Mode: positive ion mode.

{"spectrum_id": "S1", "precursor_mz": 598.4894, "precursor_charge": "1+", "peak_list": [[85.1011, 0.15, "C6H13+"], [87.0439, 0.06, "C4H7O2+"], [89.0596, 1.00], [133.0857, 0.53], [177.1118, 0.18], [371.2274, 0.14, "C16H35O9+"], [581.4596, 0.08, "C31H65O9+ loss of NH3"]]}
Annotation: Tentatively CCCCCCCCCCCCCCCOCCOCCOCCOCCOCCOCCOCCOCCO or a related isomer (C31H64O9, [M+NH4]+). Likely class: Organooxygen compounds. Elutes at 451 s.
Structure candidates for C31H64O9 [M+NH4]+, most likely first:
- 0.68 CCCCCCCCCCCCCCCOCCOCCOCCOCCOCCOCCOCCOCCO
- 0.32 not listed

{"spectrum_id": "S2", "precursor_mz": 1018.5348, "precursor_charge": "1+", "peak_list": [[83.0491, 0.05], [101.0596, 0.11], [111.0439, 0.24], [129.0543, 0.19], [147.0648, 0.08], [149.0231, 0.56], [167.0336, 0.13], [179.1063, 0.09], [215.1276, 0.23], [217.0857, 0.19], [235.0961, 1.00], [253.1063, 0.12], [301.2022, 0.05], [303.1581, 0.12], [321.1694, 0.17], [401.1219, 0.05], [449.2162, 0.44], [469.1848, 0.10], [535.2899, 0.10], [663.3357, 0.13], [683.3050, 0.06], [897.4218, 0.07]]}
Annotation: Small ions: 147.0648 C6H11O4+, 129.0543 C6H9O3+, 111.0439 C6H7O2+, 101.0596 C5H9O2+, 83.0491 C5H7O+. Elutes at 443 s.

{"spectrum_id": "S3", "precursor_mz": 449.3834, "precursor_charge": "1+", "peak_list": [[85.1011, 0.18, "C6H13+"], [89.0596, 1.00], [97.1009, 0.04, "C7H13+"], [133.0857, 0.34], [177.1118, 0.06], [239.1485, 0.09, "C10H23O6+"]]}
Annotation: Tentatively CCCCCCCCCCCCCCCOCCOCCOCCOCCOCCO or a related isomer (C25H52O6, [M+H]+). Likely class: Organooxygen compounds. Elutes at 458 s.
Structure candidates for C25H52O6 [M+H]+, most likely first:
- 0.55 CCCCCCCCCCCCCCCOCCOCCOCCOCCOCCO
- 0.45 not listed

{"spectrum_id": "S4", "precursor_mz": 466.4094, "precursor_charge": "1+", "peak_list": [[85.1011, 0.17, "C6H13+"], [89.0596, 1.00], [133.0856, 0.38], [177.1117, 0.06], [239.1484, 0.12, "C10H23O6+"], [449.3827, 0.14, "C25H53O6+ loss of NH3"]]}
Annotation: Tentatively CCCCCCCCCCCCCCCOCCOCCOCCOCCOCCO or a related isomer (C25H52O6, [M+NH4]+). Likely class: Organooxygen compounds. Elutes at 458 s.
Structure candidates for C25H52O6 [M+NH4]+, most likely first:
- 0.54 CCCCCCCCCCCCCCCOCCOCCOCCOCCOCCO
- 0.46 not listed

{"spectrum_id": "S5", "precursor_mz": 405.3560, "precursor_charge": "1+", "peak_list": [[85.1010, 0.16, "C6H13+"], [89.0596, 1.00], [107.0699, 0.07, "C4H11O3+"], [133.0857, 0.34], [151.0960, 0.08, "C6H15O4+"], [177.1114, 0.06], [195.1222, 0.44, "C8H19O5+"]]}
Annotation: Tentatively 2-[2-[2-(2-pentadecoxyethoxy)ethoxy]ethoxy]ethanol, CCCCCCCCCCCCCCCOCCOCCOCCOCCO or a related isomer (C23H48O5, [M+H]+). Likely class: Organooxygen compounds. Elutes at 457 s.
Structure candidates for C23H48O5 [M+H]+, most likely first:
- 0.70 2-[2-[2-(2-pentadecoxyethoxy)ethoxy]ethoxy]ethanol, CCCCCCCCCCCCCCCOCCOCCOCCOCCO
- 0.30 not listed

{"spectrum_id": "S6", "precursor_mz": 378.3573, "precursor_charge": "1+", "peak_list": [[85.1011, 0.19, "C6H13+"], [89.0596, 1.00], [107.0701, 0.05, "C4H11O3+"], [133.0857, 0.18], [151.0963, 0.44, "C6H15O4+"], [361.3303, 0.14, "C21H45O4+ loss of NH3"]]}
Annotation: Tentatively 2-[2-(2-pentadecoxyethoxy)ethoxy]ethanol, CCCCCCCCCCCCCCCOCCOCCOCCO or a related isomer (C21H44O4, [M+NH4]+). Elutes at 459 s.
Structure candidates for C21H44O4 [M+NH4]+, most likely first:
- 0.66 2-[2-(2-pentadecoxyethoxy)ethoxy]ethanol, CCCCCCCCCCCCCCCOCCOCCOCCO
- 0.34 not listed

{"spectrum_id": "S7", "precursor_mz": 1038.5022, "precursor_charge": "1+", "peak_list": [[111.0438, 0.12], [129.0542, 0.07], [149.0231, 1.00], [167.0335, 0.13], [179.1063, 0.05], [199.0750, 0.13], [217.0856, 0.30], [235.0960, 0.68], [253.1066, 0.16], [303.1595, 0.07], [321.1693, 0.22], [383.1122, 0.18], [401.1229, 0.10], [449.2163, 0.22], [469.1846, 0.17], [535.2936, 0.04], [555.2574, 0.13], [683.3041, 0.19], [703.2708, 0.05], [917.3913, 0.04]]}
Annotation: Small ions: 129.0542 C6H9O3+, 111.0438 C6H7O2+. Elutes at 454 s.

{"spectrum_id": "S8", "precursor_mz": 590.3900, "precursor_charge": "1+", "peak_list": [[82.0874, 0.06], [85.1011, 0.19, "C6H13+"], [89.0596, 1.00, "C4H9O2+"], [104.0164, 0.05], [133.0858, 0.44, "C6H13O3+"], [133.9913, 0.06], [158.0210, 0.05], [177.1116, 0.11, "C8H17O4+"], [178.9960, 0.05], [283.1744, 0.10, "C12H27O7+"], [288.9503, 0.06], [313.2729, 0.12, "C19H37O3+"], [347.2181, 0.07], [493.4102, 0.50], [555.3872, 0.08]]}
Annotation: Best ion formula, uncertain: C30H56NO10+. Elutes at 446 s.

{"spectrum_id": "S9", "precursor_mz": 579.3273, "precursor_charge": "1+", "peak_list": [[134.9838, 0.05, "C3H4O4P+"], [145.0045, 0.14, "C5H6O3P+"], [152.9944, 0.30, "C3H6O5P+"], [162.9787, 0.29, "C4H4O5P+"], [180.9893, 1.00, "C4H6O6P+"], [188.9940, 0.08, "C6H6O5P+"], [191.0095, 0.08, "C6H8O5P+"], [207.0046, 0.10, "C6H8O6P+"], [216.9894, 0.17, "C7H6O6P+"], [219.0049, 0.19, "C7H8O6P+"], [234.9998, 0.96, "C7H8O7P+"], [237.0524, 0.13, "C8H14O6P+"], [244.9842, 0.33, "C8H6O7P+"], [262.9948, 0.99, "C8H8O8P+"], [275.0673, 0.04, "C11H16O6P+"], [291.0630, 0.05, "C11H16O7P+"], [319.0571, 0.15], [375.1201, 0.09], [393.1306, 0.05, "C16H26O9P+"], [449.1924, 0.10, "C20H34O9P+"]]}
Annotation: Ion C28H52O10P+, likely [M+H]+ of C28H51O10P; structure open. Elutes at 446 s.
Structure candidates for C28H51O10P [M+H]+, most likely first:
- 0.18 CCCCOC(=O)CC(C(=O)OCCCC)P(=O)(OCCCC)C(CC(=O)OCCCC)C(=O)OCCCC (in silico)
- 0.82 not listed

{"spectrum_id": "S10", "precursor_mz": 422.3831, "precursor_charge": "1+", "peak_list": [[85.1012, 0.16, "C6H13+"], [89.0596, 1.00], [107.0698, 0.07, "C4H11O3+"], [133.0857, 0.44], [151.0962, 0.08, "C6H15O4+"], [177.1120, 0.06], [195.1224, 0.50, "C8H19O5+"], [405.3558, 0.07, "C23H49O5+ loss of NH3"]]}
Annotation: Tentatively 2-[2-[2-(2-pentadecoxyethoxy)ethoxy]ethoxy]ethanol, CCCCCCCCCCCCCCCOCCOCCOCCOCCO or a related isomer (C23H48O5, [M+NH4]+). Likely class: Organooxygen compounds. Elutes at 457 s.
Structure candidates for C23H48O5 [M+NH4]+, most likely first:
- 0.51 2-[2-[2-(2-pentadecoxyethoxy)ethoxy]ethoxy]ethanol, CCCCCCCCCCCCCCCOCCOCCOCCOCCO
- 0.49 not listed

{"spectrum_id": "S11", "precursor_mz": 518.4042, "precursor_charge": "1+", "peak_list": [[79.0542, 0.06, "C6H7+"], [81.0699, 0.15, "C6H9+"], [83.0855, 0.17, "C6H11+"], [85.1010, 0.12, "C6H13+"], [95.0856, 0.14, "C7H11+"], [97.1010, 0.48, "C7H13+"], [107.0853, 0.11, "C8H11+"], [109.1011, 0.10, "C8H13+"], [125.0959, 0.63, "C8H13O+"], [143.1061, 0.04, "C8H15O2+"], [153.0906, 0.06, "C9H13O2+"], [171.1008, 0.13, "C9H15O3+"], [189.1119, 0.49, "C9H17O4+"], [227.1274, 0.70, "C12H19O4+"], [245.1378, 0.52, "C12H21O5+"], [257.2468, 0.06, "C16H33O2+"], [313.2732, 1.00, "C19H37O3+"], [483.3673, 0.46, "C28H51O6+ loss of H2O + NH3"]]}
Annotation: Best ion formula, uncertain: C28H56NO7+. Elutes at 461 s.

{"spectrum_id": "S12", "precursor_mz": 818.6186, "precursor_charge": "1+", "peak_list": [[83.0855, 0.05, "C6H11+"], [85.1011, 0.17, "C6H13+"], [87.0440, 0.13, "C4H7O2+"], [89.0596, 1.00, "C4H9O2+"], [97.1011, 0.05, "C7H13+"], [117.0909, 0.06, "C6H13O2+"], [133.0856, 0.33, "C6H13O3+"], [177.1117, 0.09, "C8H17O4+"]]}
Annotation: Tentatively CCCCCCCCCCCCCCCOCCOCCOCCOCCOCCOCCOCCOCCOCCOCCOCCOCCOCCO or a related isomer (C41H84O14, [M+NH4]+). Elutes at 444 s.
Structure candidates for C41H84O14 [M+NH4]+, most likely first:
- 0.50 CCCCCCCCCCCCCCCOCCOCCOCCOCCOCCOCCOCCOCCOCCOCCOCCOCCOCCO
- 0.50 not listed

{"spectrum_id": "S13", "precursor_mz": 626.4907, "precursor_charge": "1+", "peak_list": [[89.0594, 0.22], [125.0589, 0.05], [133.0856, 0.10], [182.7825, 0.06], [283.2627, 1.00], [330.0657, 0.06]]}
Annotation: Small ions: 133.0856 C6H13O3+, 89.0594 C4H9O2+. Often a marker: 89.0594 (polyethylene glycol unit); isomers are possible. Elutes at 453 s.

{"spectrum_id": "S14", "precursor_mz": 686.5400, "precursor_charge": "1+", "peak_list": [[85.1011, 0.19, "C6H13+"], [87.0440, 0.07, "C4H7O2+"], [89.0596, 1.00, "C4H9O2+"], [97.1010, 0.06, "C7H13+"], [117.0908, 0.06, "C6H13O2+"], [133.0856, 0.42, "C6H13O3+"], [177.1117, 0.12, "C8H17O4+"]]}
Annotation: Tentatively CCCCCCCCCCCCCCCOCCOCCOCCOCCOCCOCCOCCOCCOCCOCCO or a related isomer (C35H72O11, [M+NH4]+). Likely class: Organooxygen compounds. This scan alone may not settle the call. Elutes at 450 s.

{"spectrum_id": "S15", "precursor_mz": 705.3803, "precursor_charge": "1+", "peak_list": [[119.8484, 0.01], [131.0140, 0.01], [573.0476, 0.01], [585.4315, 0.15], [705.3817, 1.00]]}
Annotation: Best ion formula, uncertain: C40H60NaO5P2+. Elutes at 449 s.

{"spectrum_id": "S16", "precursor_mz": 325.2734, "precursor_charge": "1+", "peak_list": [[81.0699, 0.84, "C6H9+"], [83.0490, 0.08, "C5H7O+"], [83.0853, 0.09, "C6H11+"], [85.1011, 0.13, "C6H13+"], [91.0541, 0.08, "C7H7+"], [93.0697, 0.14, "C7H9+"], [95.0854, 1.00, "C7H11+"], [97.0644, 0.08, "C6H9O+"], [99.0803, 0.09, "C6H11O+"], [107.0853, 0.21, "C8H11+"], [109.1010, 0.70, "C8H13+"], [119.0857, 0.10, "C9H11+"], [121.1012, 0.18, "C9H13+"], [123.1164, 0.24, "C9H15+"], [125.0961, 0.16, "C8H13O+"], [127.1116, 0.17, "C8H15O+"], [133.1008, 0.09, "C10H13+"], [135.1163, 0.20, "C10H15+"], [149.1320, 0.10, "C11H17+"], [169.1219, 0.36, "C10H17O2+"], [261.2212, 0.13, "C18H29O+ loss of C2H8O2"], [279.2304, 0.45, "C18H31O2+ loss of C2H6O"]]}
Annotation: Ion C20H37O3+, likely [M+H]+ of C20H36O3; structure open. Likely class: Fatty Acyls. Elutes at 447 s.

{"spectrum_id": "S17", "precursor_mz": 361.3306, "precursor_charge": "1+", "peak_list": [[85.1012, 0.18, "C6H13+"], [89.0596, 1.00], [133.0857, 0.13], [151.0963, 0.24, "C6H15O4+"]]}
Annotation: Likely 2-[2-(2-pentadecoxyethoxy)ethoxy]ethanol, CCCCCCCCCCCCCCCOCCOCCOCCO or a close isomer (C21H44O4, [M+H]+). Likely class: Organooxygen compounds. Elutes at 460 s.
Structure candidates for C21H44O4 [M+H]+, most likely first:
- 0.74 2-[2-(2-pentadecoxyethoxy)ethoxy]ethanol, CCCCCCCCCCCCCCCOCCOCCOCCO
- 0.26 not listed

{"spectrum_id": "S18", "precursor_mz": 502.3352, "precursor_charge": "1+", "peak_list": [[80.8983, 0.04], [85.1011, 0.12, "C6H13+"], [89.0596, 0.87], [107.0703, 0.06, "C4H11O3+"], [133.0855, 0.36], [177.1118, 0.08], [195.1225, 0.37, "C8H19O5+"], [359.0498, 0.04], [384.2003, 0.04], [405.3561, 1.00]]}
Annotation: Best ion formula, uncertain: C22H44N7O6+. The call may need more than this one scan. Elutes at 440 s.

{"spectrum_id": "S19", "precursor_mz": 700.3319, "precursor_charge": "1+", "peak_list": [[83.0492, 0.04, "C5H7O+"], [87.0440, 0.08, "C4H7O2+"], [89.0595, 0.06, "C4H9O2+"], [101.0597, 0.05, "C5H9O2+"], [111.0438, 0.13, "C6H7O2+"], [129.0545, 0.11, "C6H9O3+"], [149.0231, 1.00, "C8H5O3+"], [167.0335, 0.08, "C8H7O4+"], [199.0753, 0.15, "C13H11O2+"], [215.1271, 0.09, "C11H19O4+"], [217.0853, 0.32, "C13H13O3+"], [235.0957, 0.47, "C13H15O4+"], [253.1065, 0.09, "C13H17O5+"], [303.1577, 0.06, "C18H23O4+"], [383.1118, 0.31, "C21H19O7+"], [401.1215, 0.17, "C21H21O8+"], [469.1849, 0.45, "C26H29O8+"], [597.2342, 0.06], [683.3049, 0.77, "C37H47O12+ loss of NH3"]]}
Annotation: Ion C37H50NO12+, likely [M+NH4]+ of C37H46O12; structure open. Elutes at 442 s.

{"spectrum_id": "S20", "precursor_mz": 730.5665, "precursor_charge": "1+", "peak_list": [[83.0855, 0.04, "C6H11+"], [85.1012, 0.18, "C6H13+"], [87.0440, 0.10, "C4H7O2+"], [89.0596, 1.00, "C4H9O2+"], [97.1011, 0.05, "C7H13+"], [117.0908, 0.07, "C6H13O2+"], [133.0857, 0.39, "C6H13O3+"], [177.1118, 0.12, "C8H17O4+"]]}
Annotation: Tentatively CCCCCCCCCCCCCCCOCCOCCOCCOCCOCCOCCOCCOCCOCCOCCOCCO or a related isomer (C37H76O12, [M+NH4]+). Likely class: Organooxygen compounds. Elutes at 448 s.
Structure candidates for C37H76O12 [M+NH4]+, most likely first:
- 0.41 CCCCCCCCCCCCCCCOCCOCCOCCOCCOCCOCCOCCOCCOCCOCCOCCO
- 0.59 not listed

{"spectrum_id": "S21", "precursor_mz": 642.5142, "precursor_charge": "1+", "peak_list": [[85.1012, 0.19, "C6H13+"], [87.0440, 0.07, "C4H7O2+"], [89.0596, 1.00, "C4H9O2+"], [97.1011, 0.05, "C7H13+"], [117.0908, 0.05, "C6H13O2+"], [133.0857, 0.40, "C6H13O3+"], [177.1118, 0.11, "C8H17O4+"], [625.4866, 0.05, "C33H69O10+ loss of NH3"]]}
Annotation: Tentatively CCCCCCCCCCCCCCCOCCOCCOCCOCCOCCOCCOCCOCCOCCO or a related isomer (C33H68O10, [M+NH4]+). Likely class: Organooxygen compounds. Elutes at 450 s.
Structure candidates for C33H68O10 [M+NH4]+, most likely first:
- 0.51 CCCCCCCCCCCCCCCOCCOCCOCCOCCOCCOCCOCCOCCOCCO
- 0.49 not listed

{"spectrum_id": "S22", "precursor_mz": 634.4171, "precursor_charge": "1+", "peak_list": [[85.1009, 0.17, "C6H13+"], [89.0596, 1.00, "C4H9O2+"], [97.1006, 0.05, "C7H13+"], [100.9034, 0.05], [111.1171, 0.07, "C8H15+"], [133.0857, 0.50, "C6H13O3+"], [153.8967, 0.05], [163.0241, 0.05, "C5H7O6+"], [177.1117, 0.14, "C8H17O4+"], [190.0221, 0.06], [327.1989, 0.10, "C18H31O3S+"], [343.3176, 0.08], [456.7145, 0.05], [537.4344, 0.36, "C29H61O8+ loss of H3NO3S"], [554.4595, 0.13]]}
Annotation: Ion C29H64NO11S+, likely [M+NH4]+ of C29H60O11S; structure open. Elutes at 447 s.
Structure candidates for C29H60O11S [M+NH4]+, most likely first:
- 0.15 CCCCCCCCCCCCCCCOCCOCCOCCOCCOCCOCCOCCOS(=O)(=O)O (in silico)
- 0.85 not listed

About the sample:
Organism listed for the study: Homo sapiens
MS platform: Q Exactive
Extract: ethanol
Material: surface swab
Setting: house
Project: Homechem LCMS data
Accession: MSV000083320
